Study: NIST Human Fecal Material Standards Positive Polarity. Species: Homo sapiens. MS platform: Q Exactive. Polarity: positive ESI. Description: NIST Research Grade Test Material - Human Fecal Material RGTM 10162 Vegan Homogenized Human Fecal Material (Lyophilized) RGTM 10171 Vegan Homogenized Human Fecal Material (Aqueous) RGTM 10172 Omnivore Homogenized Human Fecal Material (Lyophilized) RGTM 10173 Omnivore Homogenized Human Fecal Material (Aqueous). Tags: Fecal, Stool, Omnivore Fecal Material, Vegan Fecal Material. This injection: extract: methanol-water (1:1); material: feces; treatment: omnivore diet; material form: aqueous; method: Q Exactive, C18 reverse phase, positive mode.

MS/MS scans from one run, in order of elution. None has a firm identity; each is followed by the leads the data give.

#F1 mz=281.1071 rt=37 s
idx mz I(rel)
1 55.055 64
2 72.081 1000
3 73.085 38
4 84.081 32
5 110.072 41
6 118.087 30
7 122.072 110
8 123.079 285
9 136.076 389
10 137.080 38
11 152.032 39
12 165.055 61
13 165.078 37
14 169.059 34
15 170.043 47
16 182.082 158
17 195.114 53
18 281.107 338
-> By mass alone: 136.076 C8H10NO+, 122.072 C6H8N3+, 72.081 C4H10N+, 55.055 C4H7+. Formula candidates: C12H17N4O2S+ (score 0.34, explains 69%). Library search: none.

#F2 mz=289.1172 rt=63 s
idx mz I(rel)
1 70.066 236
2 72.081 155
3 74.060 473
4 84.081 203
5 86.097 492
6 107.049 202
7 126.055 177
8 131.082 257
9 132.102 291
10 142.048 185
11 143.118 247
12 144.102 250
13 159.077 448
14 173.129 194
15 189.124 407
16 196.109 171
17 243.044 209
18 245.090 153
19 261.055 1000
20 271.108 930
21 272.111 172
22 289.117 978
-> Best ion formula, uncertain: C13H18N2NaO4+. Another ion of the same compound would help confirm this.
Fragment ions: 70.066 C4H8N+; 72.081 C4H10N+; 74.060 C3H8NO+; 84.081 C5H10N+; 86.097 C5H12N+; 107.049 C7H7O+; 126.055 C6H8NO2+; 131.082 C5H11N2O2+; 132.102 C6H14NO2+; 142.048 C4H9NNaO3+; 143.118 C7H15N2O+; 144.102 C7H14NO2+; 159.077 C6H11N2O3+; 196.109 C11H16O3+•; 245.090 C11H14N2NaO3+ (C2H4O lost); 289.117 C13H18N2NaO4+ precursor

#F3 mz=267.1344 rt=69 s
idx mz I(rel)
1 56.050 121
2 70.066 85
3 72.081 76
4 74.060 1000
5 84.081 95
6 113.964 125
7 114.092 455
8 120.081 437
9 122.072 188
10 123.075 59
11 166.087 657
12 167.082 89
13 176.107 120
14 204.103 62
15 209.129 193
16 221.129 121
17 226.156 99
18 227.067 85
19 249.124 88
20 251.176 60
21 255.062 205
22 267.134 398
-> The ion is C13H19N2O4+. This scan alone may not settle the call.
Fragment ions: 56.050 C3H6N+; 70.066 C4H8N+; 72.081 C4H10N+; 74.060 C3H8NO+; 84.081 C5H10N+; 114.092 C6H12NO+; 120.081 C8H10N+; 166.087 C9H12NO2+; 167.082 C8H11N2O2+; 176.107 C11H14NO+ (C2H5NO3 lost); 204.103 C12H14NO2+ (CH5NO2 lost); 209.129 C11H17N2O2+ (C2H2O2 lost); 221.129 C12H17N2O2+ (CH2O2 lost); 249.124 C13H17N2O3+ (H2O lost); 267.134 C13H19N2O4+ precursor

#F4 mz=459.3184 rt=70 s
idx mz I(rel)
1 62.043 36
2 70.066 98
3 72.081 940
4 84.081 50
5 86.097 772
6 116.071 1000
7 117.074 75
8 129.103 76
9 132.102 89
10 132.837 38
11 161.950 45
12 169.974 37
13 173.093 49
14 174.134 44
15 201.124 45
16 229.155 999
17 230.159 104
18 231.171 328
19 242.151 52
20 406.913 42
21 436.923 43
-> Best ion formula, uncertain: C22H43N4O6+. This spectrum alone may not be enough to confirm it.
Fragment ions: 70.066 C4H8N+; 72.081 C4H10N+; 84.081 C5H10N+; 86.097 C5H12N+; 116.071 C5H10NO2+; 129.103 C6H13N2O+; 132.102 C6H14NO2+; 173.093 C7H13N2O3+; 201.124 C9H17N2O3+; 229.155 C11H21N2O3+; 231.171 C11H23N2O3+; 242.151 C11H20N3O3+

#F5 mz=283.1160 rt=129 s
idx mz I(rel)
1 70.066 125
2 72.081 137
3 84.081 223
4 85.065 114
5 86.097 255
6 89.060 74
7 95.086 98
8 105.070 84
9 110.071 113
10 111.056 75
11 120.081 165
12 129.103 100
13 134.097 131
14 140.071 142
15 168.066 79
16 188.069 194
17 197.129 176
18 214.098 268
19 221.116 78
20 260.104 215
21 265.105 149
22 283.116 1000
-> Neutral losses: H2O to 265.105. By mass alone: 140.071 C7H10NO2+, 134.097 C9H12N+, 129.103 C6H13N2O+, 120.081 C8H10N+, 111.056 C5H7N2O+, 110.071 C5H8N3+, 105.070 C8H9+, 95.086 C7H11+, 89.060 C4H9O2+, 86.097 C5H12N+, 85.065 C5H9O+, 84.081 C5H10N+, 72.081 C4H10N+, 70.066 C4H8N+. Formula: undetermined. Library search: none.

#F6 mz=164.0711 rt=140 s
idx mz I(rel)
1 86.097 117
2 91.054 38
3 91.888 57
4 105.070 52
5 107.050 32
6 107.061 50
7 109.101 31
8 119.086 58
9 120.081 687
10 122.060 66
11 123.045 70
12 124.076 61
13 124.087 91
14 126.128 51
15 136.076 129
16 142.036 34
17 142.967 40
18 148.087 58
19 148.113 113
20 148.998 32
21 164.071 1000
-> Best ion formula, uncertain: C9H10NO2+. May be an in-source fragment.
Fragment ions: 91.054 C7H7+ (C2H3NO2 lost); 105.070 C8H9+ (CHNO2 lost); 107.050 C7H7O+ (C2H3NO lost); 120.081 C8H10N+ (CO2 lost); 122.060 C7H8NO+ (C2H2O lost); 123.045 C7H7O2+ (C2H3N lost); 136.076 C8H10NO+ (CO lost); 164.071 C9H10NO2+ precursor

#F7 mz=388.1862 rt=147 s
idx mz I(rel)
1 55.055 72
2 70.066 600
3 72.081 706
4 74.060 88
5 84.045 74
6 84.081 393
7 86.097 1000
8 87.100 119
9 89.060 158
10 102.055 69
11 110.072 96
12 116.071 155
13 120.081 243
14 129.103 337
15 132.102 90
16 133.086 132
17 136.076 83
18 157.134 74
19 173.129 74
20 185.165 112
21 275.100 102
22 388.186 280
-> Best ion formula, uncertain: C18H27N3NaO5+. Another ion of the same compound would help confirm this.
Fragment ions: 55.055 C4H7+; 70.066 C4H8N+; 72.081 C4H10N+; 74.060 C3H8NO+; 84.045 C4H6NO+; 84.081 C5H10N+; 86.097 C5H12N+; 102.055 C4H8NO2+; 110.072 C5H8N3+; 116.071 C5H10NO2+; 120.081 C8H10N+; 129.103 C6H13N2O+; 132.102 C6H14NO2+; 136.076 C8H10NO+; 157.134 C8H17N2O+; 173.129 C8H17N2O2+; 185.165 C10H21N2O+; 275.100 C12H16N2NaO4+; 388.186 C18H27N3NaO5+ precursor

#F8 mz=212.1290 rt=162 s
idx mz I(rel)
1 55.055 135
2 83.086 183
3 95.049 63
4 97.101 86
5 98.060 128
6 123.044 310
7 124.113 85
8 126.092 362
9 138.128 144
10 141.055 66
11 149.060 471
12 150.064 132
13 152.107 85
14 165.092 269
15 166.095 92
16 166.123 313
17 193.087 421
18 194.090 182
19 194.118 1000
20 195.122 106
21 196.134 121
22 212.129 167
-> The ion is C11H18NO3+. This scan alone may not settle the call.
Fragment ions: 55.055 C4H7+; 83.086 C6H11+; 95.049 C6H7O+; 97.101 C7H13+; 98.060 C5H8NO+; 123.044 C7H7O2+ (C4H11NO lost); 124.113 C8H14N+ (C3H4O3 lost); 126.092 C7H12NO+ (C4H6O2 lost); 138.128 C9H16N+ (C2H2O3 lost); 141.055 C7H9O3+ (C4H9N lost); 149.060 C9H9O2+ (C2H9NO lost); 152.107 C9H14NO+ (C2H4O2 lost); 165.092 C10H13O2+ (CH5NO lost); 166.123 C10H16NO+ (CH2O2 lost); 194.118 C11H16NO2+ (H2O lost); 212.129 C11H18NO3+ precursor

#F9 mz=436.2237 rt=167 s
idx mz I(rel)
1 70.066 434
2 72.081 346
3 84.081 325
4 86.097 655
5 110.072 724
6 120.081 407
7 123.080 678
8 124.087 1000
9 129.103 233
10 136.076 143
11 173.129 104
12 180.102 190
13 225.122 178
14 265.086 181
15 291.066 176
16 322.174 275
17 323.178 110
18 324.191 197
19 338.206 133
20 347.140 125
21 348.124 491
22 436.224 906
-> Best ion formula, uncertain: C25H30N3O4+.
Structure candidates for C25H29N3O4 [M+H]+, most likely first: Cadabicine, O=C1C=Cc2ccc(O)c(c2)Oc2ccc(cc2)C=CC(=O)NCCCNCCCCN1: 0.24; O=C1C=Cc2ccc(cc2)Oc2cc(ccc2O)C=CC(=O)NCCCNCCCCN1 (in silico): 0.05; other: 0.71
Fragment ions: 70.066 C4H8N+; 72.081 C4H10N+; 84.081 C5H10N+; 86.097 C5H12N+; 110.072 C5H8N3+; 120.081 C8H10N+; 123.080 C6H9N3+•; 124.087 C6H10N3+; 129.103 C6H13N2O+; 136.076 C8H10NO+; 173.129 C8H17N2O2+; 180.102 C10H14NO2+; 265.086 C17H13O3+; 291.066 C18H11O4+; 347.140 C21H19N2O3+ (C4H11NO lost); 348.124 C21H18NO4+ (C4H12N2 lost); 436.224 C25H30N3O4+ precursor

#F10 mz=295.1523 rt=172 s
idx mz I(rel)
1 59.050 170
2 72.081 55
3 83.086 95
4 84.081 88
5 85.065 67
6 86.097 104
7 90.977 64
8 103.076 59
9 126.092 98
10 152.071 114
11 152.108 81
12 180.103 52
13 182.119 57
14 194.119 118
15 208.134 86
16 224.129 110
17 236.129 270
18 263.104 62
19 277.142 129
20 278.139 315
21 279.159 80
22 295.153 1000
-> Neutral losses: H2O to 277.142. By mass alone: 152.108 C9H14NO+, 126.092 C7H12NO+, 103.076 C5H11O2+, 86.097 C5H12N+, 85.065 C5H9O+, 84.081 C5H10N+, 83.086 C6H11+, 72.081 C4H10N+, 59.050 C3H7O+. Formula: undetermined. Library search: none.

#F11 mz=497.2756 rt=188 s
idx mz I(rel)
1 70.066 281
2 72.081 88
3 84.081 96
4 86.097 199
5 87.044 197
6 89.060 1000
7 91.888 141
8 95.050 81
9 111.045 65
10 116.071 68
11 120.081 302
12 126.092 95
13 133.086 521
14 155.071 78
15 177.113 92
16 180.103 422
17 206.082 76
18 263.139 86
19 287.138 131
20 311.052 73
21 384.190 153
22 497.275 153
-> By mass alone: 155.071 C8H11O3+, 133.086 C6H13O3+, 126.092 C7H12NO+, 120.081 C8H10N+, 116.071 C5H10NO2+, 111.045 C6H7O2+, 95.050 C6H7O+, 89.060 C4H9O2+, 87.044 C4H7O2+, 86.097 C5H12N+, 84.081 C5H10N+, 72.081 C4H10N+, 70.066 C4H8N+. Formula: undetermined. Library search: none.

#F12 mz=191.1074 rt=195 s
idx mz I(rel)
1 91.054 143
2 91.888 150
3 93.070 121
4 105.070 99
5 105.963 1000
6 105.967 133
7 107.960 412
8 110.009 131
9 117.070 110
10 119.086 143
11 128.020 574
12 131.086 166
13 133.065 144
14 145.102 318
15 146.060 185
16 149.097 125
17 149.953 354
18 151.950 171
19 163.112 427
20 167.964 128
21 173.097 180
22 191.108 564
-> The ion is C12H15O2+. This scan alone may not settle the call. Much of the strong signal is not assigned to this ion.

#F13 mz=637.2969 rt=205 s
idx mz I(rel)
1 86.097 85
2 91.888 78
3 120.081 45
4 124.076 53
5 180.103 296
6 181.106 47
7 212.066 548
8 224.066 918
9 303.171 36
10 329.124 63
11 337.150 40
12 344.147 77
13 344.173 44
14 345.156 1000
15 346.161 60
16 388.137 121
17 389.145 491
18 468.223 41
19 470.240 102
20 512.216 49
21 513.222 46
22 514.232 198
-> By mass alone: 124.076 C7H10NO+, 86.097 C5H12N+. Formula: undetermined. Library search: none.

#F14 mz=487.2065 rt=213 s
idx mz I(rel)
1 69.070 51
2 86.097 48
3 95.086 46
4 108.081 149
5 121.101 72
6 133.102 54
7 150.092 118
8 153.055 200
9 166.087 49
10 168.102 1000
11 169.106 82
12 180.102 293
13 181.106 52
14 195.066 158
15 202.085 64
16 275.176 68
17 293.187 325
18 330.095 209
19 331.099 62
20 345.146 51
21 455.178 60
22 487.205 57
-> By mass alone: 153.055 C8H9O3+, 150.092 C9H12NO+, 133.102 C10H13+, 121.101 C9H13+, 108.081 C7H10N+, 69.070 C5H9+. Formula candidates: C23H32N2NaO8+ (score 0.18, explains 83%). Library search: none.

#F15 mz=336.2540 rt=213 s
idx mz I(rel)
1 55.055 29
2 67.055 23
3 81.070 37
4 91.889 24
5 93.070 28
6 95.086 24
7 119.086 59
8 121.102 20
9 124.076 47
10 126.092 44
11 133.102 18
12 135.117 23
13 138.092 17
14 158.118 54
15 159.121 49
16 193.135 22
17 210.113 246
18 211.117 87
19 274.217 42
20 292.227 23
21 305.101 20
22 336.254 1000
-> Best ion formula, uncertain: C20H34NO3+.
Fragment ions: 55.055 C4H7+; 67.055 C5H7+; 81.070 C6H9+; 93.070 C7H9+; 95.086 C7H11+; 119.086 C9H11+; 121.102 C9H13+; 124.076 C7H10NO+; 126.092 C7H12NO+; 133.102 C10H13+; 135.117 C10H15+; 138.092 C8H12NO+; 158.118 C8H16NO2+; 210.113 C11H16NO3+; 274.217 C18H28NO+ (C2H6O2 lost); 292.227 C18H30NO2+ (C2H4O lost); 336.254 C20H34NO3+ precursor

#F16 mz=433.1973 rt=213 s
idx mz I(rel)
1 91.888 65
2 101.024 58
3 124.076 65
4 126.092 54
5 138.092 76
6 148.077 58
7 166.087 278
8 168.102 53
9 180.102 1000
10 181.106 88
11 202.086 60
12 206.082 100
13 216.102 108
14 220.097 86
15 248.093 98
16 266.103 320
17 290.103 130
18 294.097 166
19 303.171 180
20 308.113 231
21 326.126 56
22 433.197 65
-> Best ion formula, uncertain: C22H29N2O7+.
Fragment ions: 101.024 C4H5O3+; 124.076 C7H10NO+; 126.092 C7H12NO+; 138.092 C8H12NO+; 148.077 C9H10NO+; 166.087 C9H12NO2+; 168.102 C9H14NO2+; 180.102 C10H14NO2+; 202.086 C12H12NO2+; 206.082 C11H12NO3+; 216.102 C13H14NO2+; 220.097 C12H14NO3+; 248.093 C13H14NO4+; 266.103 C13H16NO5+; 290.103 C15H16NO5+; 294.097 C14H16NO6+; 303.171 C17H23N2O3+; 308.113 C15H18NO6+; 326.126 C15H20NO7+; 433.197 C22H29N2O7+ precursor

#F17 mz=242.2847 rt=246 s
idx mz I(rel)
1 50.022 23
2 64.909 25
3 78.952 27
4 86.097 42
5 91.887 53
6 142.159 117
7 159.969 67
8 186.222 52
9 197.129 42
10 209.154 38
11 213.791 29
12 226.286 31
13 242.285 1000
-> The ion is C16H36N+.

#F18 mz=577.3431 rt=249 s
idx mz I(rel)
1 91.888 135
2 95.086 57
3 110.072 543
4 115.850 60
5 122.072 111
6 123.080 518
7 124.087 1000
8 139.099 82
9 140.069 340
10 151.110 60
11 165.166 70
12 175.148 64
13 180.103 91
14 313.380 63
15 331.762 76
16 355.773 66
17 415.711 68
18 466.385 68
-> By mass alone: 139.099 C6H11N4+, 124.087 C6H10N3+, 122.072 C6H8N3+, 110.072 C5H8N3+, 95.086 C7H11+. Formula: undetermined. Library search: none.

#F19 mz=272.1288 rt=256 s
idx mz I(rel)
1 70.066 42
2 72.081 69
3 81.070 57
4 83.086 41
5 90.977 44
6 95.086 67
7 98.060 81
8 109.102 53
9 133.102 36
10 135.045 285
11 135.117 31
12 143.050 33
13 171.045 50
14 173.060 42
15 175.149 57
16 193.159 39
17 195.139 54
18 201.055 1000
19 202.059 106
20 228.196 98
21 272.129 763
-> Best ion formula, uncertain: C16H18NO3+. This spectrum alone may not be enough to confirm it.
Fragment ions: 70.066 C4H8N+; 72.081 C4H10N+; 81.070 C6H9+; 83.086 C6H11+; 95.086 C7H11+; 98.060 C5H8NO+; 109.102 C8H13+; 135.045 C8H7O2+; 171.045 C11H7O2+; 173.060 C11H9O2+ (C5H9NO lost); 201.055 C12H9O3+ (C4H9N lost); 272.129 C16H18NO3+ precursor

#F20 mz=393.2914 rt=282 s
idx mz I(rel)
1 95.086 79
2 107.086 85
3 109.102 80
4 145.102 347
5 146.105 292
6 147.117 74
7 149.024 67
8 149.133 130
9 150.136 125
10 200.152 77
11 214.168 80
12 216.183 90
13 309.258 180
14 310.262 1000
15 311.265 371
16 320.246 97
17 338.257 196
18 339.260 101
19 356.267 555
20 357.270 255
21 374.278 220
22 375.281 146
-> Neutral losses: H2O to 375.281, 3 H2O to 339.260. By mass alone: 149.133 C11H17+, 147.117 C11H15+, 145.102 C11H13+, 109.102 C8H13+, 107.086 C8H11+, 95.086 C7H11+. Formula: undetermined. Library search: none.

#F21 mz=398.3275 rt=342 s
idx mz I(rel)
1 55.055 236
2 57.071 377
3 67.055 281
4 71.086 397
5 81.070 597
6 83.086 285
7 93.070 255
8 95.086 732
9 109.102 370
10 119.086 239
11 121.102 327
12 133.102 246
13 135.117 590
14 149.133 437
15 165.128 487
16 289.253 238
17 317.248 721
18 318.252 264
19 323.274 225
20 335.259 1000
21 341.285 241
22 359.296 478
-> C23H44NO4+; most likely C23H40O4 as [M+NH4]+. No structure assigned.
Fragment ions: 55.055 C4H7+; 57.071 C4H9+; 67.055 C5H7+; 71.086 C5H11+; 81.070 C6H9+; 83.086 C6H11+; 93.070 C7H9+; 95.086 C7H11+; 109.102 C8H13+; 119.086 C9H11+; 121.102 C9H13+; 133.102 C10H13+; 135.117 C10H15+; 149.133 C11H17+; 165.128 C11H17O+; 289.253 C20H33O+; 317.248 C21H33O2+ (C2H11NO2 lost); 335.259 C21H35O3+ (C2H9NO lost)

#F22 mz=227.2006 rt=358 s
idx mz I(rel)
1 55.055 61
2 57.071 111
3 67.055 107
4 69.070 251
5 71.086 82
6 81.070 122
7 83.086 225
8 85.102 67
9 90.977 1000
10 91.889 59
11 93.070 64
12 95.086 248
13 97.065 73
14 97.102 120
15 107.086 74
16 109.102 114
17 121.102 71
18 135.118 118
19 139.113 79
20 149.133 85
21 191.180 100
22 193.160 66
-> C14H27O2+; most likely C14H26O2 as [M+H]+. No structure assigned.
Fragment ions: 55.055 C4H7+; 57.071 C4H9+; 67.055 C5H7+; 69.070 C5H9+; 71.086 C5H11+; 81.070 C6H9+; 83.086 C6H11+; 85.102 C6H13+; 93.070 C7H9+; 95.086 C7H11+; 97.065 C6H9O+; 97.102 C7H13+; 107.086 C8H11+; 109.102 C8H13+; 121.102 C9H13+; 139.113 C9H15O+ (C5H12O lost); 149.133 C11H17+ (C3H10O2 lost); 191.180 C14H23+ (2 H2O lost); 193.160 C13H21O+ (CH6O lost)
